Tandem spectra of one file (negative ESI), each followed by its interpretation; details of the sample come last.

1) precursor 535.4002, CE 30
'152.996' '1'
'155.108' '1' = C9H15O2-
'202.952' '4'
'211.134' '6' = C12H19O3-
'224.069' '4' = C11H12O5-•
'242.080' '1'
'255.233' '1'
'283.264' '1' = C18H35O2-
'293.212' '1'
'309.280' '17' = C20H37O2-
'310.283' '10'
'311.296' '7' = C20H39O2-
'317.285' '1' = C22H37O-
'373.310' '1'
'387.290' '1'
'405.301' '4' = C25H41O4- (loss of C7H14O2)
'417.300' '1'
'455.389' '1' = C31H51O2- (loss of CH4O4)
'473.363' '1' = C30H49O4- (loss of C2H6O2)
'473.399' '2' = C31H53O3- (loss of CH2O3)
'491.374' '4' = C30H51O5- (loss of C2H4O)
'491.410' '1' = C31H55O4- (loss of CO2)
'492.377' '1'
'499.379' '1' = C32H51O4- (loss of 2 H2O)
'517.389' '20' = C32H53O5- (loss of H2O)
'518.393' '5'
'535.400' '100' = C32H55O6- precursor
What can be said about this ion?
Tentative composition C32H55O6-. Confidence 0.75.
Ranked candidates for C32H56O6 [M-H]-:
- 0.09 CC(CCC(=O)OCCCCCCCCO)C1CCC2C3C(O)CC4CC(O)CCC4(C)C3CC(O)C12C
- 0.03 CC(CCC(=O)OCCOCCOCCOCCO)C1CCC2C3CCC4CCCCC4(C)C3CCC12C (in silico)
- 0.88 none of these

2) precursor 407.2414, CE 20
'185.118' '5' = C10H17O3-
'335.220' '100' = C18H32NaO4- (loss of C3H4O2)
'336.223' '14'
'407.241' '57' = C21H36NaO6- precursor
What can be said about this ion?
C21H36NaO6-; most likely C21H38O6 as [M+Na-2H]-. No structure assigned. This ion alone may not settle the call. Confidence 0.88.

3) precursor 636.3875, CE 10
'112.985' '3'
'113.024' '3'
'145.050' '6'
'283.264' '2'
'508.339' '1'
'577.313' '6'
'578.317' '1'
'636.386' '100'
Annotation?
Neutral losses: C3H9N to 577.313. By mass alone: 113.024 C5H5O3-.

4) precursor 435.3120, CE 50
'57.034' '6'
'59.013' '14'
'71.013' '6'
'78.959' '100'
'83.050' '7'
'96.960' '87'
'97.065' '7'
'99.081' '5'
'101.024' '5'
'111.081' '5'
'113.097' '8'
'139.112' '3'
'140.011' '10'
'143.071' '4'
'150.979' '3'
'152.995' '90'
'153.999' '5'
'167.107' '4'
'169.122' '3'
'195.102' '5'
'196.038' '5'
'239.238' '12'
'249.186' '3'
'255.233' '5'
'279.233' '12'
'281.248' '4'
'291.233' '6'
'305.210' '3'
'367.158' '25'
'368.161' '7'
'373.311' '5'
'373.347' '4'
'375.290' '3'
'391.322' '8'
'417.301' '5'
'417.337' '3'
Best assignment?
Tentative composition C26H43O5-. Some main peaks are unassigned, so the spectrum may be mixed.

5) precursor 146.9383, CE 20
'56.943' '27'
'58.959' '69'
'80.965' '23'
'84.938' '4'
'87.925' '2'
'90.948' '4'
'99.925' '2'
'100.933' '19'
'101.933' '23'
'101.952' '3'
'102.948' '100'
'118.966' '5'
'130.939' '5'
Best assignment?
Likely inorganic or metal-containing ion. Confidence 0.80.

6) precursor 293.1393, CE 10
'249.149' '10' = C15H21O3- (loss of CO2)
'250.153' '1'
'293.139' '100' = C16H21O5- precursor
What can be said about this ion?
C16H21O5-; most likely C16H22O5 as [M-H]-. No structure assigned. Confidence 0.87.

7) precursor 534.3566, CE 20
'202.952' '5'
'224.070' '9' = C7H15NO5P-
'242.080' '3'
'309.280' '100' = C20H37O2-
'310.284' '13'
'368.937' '3'
'534.356' '94' = C27H53NO7P- precursor
What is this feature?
C27H53NO7P-; most likely C27H54NO7P as [M-H]-. No structure assigned. Confidence 0.81.
Ranked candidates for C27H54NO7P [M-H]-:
- 0.13 CCCCCCCCC=CCCCCCCCCCC(=O)OCC(O)COP(=O)(O)OCCN(C)C (in silico)
- 0.04 CC(=CC(=O)OCC(O)COP(=O)(O)OCCN(C)C)CCCC(C)CCCC(C)CCCC(C)C (in silico)
- 0.83 none of these

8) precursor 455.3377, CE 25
'141.092' '2' = C8H13O2-
'151.149' '1'
'152.996' '1'
'159.102' '1' = C8H15O3-
'187.133' '1'
'201.113' '1'
'213.150' '2' = C12H21O3-
'219.176' '1' = C15H23O-
'223.170' '4' = C14H23O2-
'229.144' '1' = C12H21O4-
'231.160' '5' = C12H23O4-
'241.181' '3' = C14H25O3-
'259.191' '1' = C14H27O4- (loss of C12H20O2)
'283.191' '1'
'285.207' '4' = C16H29O4- (loss of C10H18O2)
'287.222' '4' = C16H31O4- (loss of C10H16O2)
'295.227' '1'
'313.238' '23' = C18H33O4- (loss of C8H14O2)
'314.242' '4'
'315.254' '3' = C18H35O4- (loss of C8H12O2)
'327.217' '1'
'337.238' '4' = C20H33O4- (loss of C6H14O2)
'355.249' '13' = C20H35O5- (loss of C6H12O)
'356.252' '2'
'387.251' '24'
'388.254' '5'
'393.337' '2' = C25H45O3- (loss of CH2O3)
'409.243' '1'
'409.297' '1'
'410.335' '1'
'411.288' '1'
'411.348' '2' = C25H47O4- (loss of CO2)
'419.316' '1'
'437.327' '9' = C26H45O5- (loss of H2O)
'438.331' '2'
'455.338' '100' = C26H47O6- precursor
Best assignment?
Tentative composition C26H47O6-. Confidence 0.65.

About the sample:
Species named by the depositors: Homo sapiens
Study: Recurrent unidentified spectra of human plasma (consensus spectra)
